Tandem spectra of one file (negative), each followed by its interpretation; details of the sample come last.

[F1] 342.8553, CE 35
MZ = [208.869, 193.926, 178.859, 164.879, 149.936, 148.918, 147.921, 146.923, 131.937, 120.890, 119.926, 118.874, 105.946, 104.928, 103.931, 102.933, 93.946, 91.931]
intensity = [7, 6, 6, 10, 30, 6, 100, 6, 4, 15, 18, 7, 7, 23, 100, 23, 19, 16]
Likely inorganic or metal-containing ion. RT 13.1 min.

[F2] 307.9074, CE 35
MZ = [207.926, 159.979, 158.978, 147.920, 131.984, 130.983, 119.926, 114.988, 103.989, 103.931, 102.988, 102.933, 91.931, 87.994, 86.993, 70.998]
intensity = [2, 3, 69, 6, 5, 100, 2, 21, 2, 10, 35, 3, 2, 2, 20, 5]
Likely inorganic or metal-containing ion. RT 13.1 min.

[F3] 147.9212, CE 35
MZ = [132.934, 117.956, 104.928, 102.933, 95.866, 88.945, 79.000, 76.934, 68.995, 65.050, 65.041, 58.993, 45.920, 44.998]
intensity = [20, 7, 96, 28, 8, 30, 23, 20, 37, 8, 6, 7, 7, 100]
Likely inorganic or metal-containing ion. RT 13.1 min.

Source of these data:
Species: Homo sapiens
Mass spectrometer: Thermo Orbitrap Fusion Lumos Tribrid
Sample: treatment: CD19 CAR T cell therapy; method: reversed-phase negative; material: bone marrow serum; clinical group: leukemia, short-term responder to CD19 CAR T therapy; time: day 28 after CAR T infusion; sample source: Bone marrow serum
Data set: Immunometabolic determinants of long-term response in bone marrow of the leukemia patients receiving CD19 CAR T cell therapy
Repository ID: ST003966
